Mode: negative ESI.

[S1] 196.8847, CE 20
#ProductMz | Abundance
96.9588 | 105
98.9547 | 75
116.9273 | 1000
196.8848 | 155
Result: Reads as inorganic or metal-containing ion. tR 14.0 min.

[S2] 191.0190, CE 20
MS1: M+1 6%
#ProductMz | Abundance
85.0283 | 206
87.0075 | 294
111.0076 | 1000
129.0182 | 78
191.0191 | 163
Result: Composition C6H7O7-; not identified further. This scan alone may not settle the call. tR 14.3 min.

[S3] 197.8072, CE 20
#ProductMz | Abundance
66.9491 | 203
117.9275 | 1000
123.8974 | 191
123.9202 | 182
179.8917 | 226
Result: Reads as inorganic or metal-containing ion. tR 14.5 min.

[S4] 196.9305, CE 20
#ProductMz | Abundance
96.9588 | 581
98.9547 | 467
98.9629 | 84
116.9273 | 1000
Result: Reads as inorganic or metal-containing ion. The spectrum may be mixed. tR 14.1 min.

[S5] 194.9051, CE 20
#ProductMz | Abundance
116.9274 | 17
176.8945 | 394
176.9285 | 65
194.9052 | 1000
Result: Reads as inorganic or metal-containing ion. tR 16.0 min.

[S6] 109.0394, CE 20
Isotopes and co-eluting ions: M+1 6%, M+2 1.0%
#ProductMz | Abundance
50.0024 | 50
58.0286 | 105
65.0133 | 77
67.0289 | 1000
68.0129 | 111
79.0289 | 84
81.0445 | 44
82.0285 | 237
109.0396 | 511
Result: Precursor loses HCN to 82.0285, C2H2O to 67.0289. No formula scored well. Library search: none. tR 22.0 min.

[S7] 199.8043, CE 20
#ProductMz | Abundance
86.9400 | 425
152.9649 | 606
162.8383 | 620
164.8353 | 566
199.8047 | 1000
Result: Reads as inorganic or metal-containing ion. tR 14.5 min.

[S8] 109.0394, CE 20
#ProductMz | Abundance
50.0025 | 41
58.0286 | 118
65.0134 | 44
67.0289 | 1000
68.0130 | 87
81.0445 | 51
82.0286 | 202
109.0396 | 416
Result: Precursor loses HCN to 82.0286, C2H2O to 67.0289. No formula scored well. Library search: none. tR 14.0 min.

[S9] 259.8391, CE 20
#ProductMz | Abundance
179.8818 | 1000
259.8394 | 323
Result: Reads as inorganic or metal-containing ion. This scan alone may not settle the call. tR 14.0 min.

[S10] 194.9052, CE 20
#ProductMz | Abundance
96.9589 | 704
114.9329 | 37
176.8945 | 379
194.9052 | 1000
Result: Reads as inorganic or metal-containing ion. The spectrum may be mixed. tR 14.3 min.

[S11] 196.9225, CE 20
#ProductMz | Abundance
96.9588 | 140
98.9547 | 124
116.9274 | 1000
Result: Reads as inorganic or metal-containing ion. The spectrum may be mixed. tR 14.0 min.

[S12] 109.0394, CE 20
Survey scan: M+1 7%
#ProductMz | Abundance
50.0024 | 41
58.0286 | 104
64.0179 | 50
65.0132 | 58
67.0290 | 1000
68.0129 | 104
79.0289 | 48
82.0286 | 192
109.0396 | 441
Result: Precursor loses HCN to 82.0286, C2H2O to 67.0290. No formula scored well. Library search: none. tR 20.2 min.

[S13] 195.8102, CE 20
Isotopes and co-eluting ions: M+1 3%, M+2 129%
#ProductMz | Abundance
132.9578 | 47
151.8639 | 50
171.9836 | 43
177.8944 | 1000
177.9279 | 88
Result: Reads as inorganic or metal-containing ion. tR 15.4 min.

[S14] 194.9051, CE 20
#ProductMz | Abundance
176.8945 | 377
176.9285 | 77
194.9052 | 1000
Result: Reads as inorganic or metal-containing ion. tR 16.7 min.

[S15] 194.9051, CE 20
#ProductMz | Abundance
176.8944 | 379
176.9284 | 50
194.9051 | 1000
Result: Reads as inorganic or metal-containing ion. tR 15.3 min.

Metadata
MS platform: Q Exactive
Run type: pooled QC
Method: HILIC negative mode
Sample metadata: chromatography: HILIC; SeQuant ZIC- pHILIC (150 x 2.1mm,5um); material: Bacterial cells
Project: Homarine catabolism: Ruegeria pomeroyi DSS-3 comparative metabolomics under homarine and glucose supported growth
Accession: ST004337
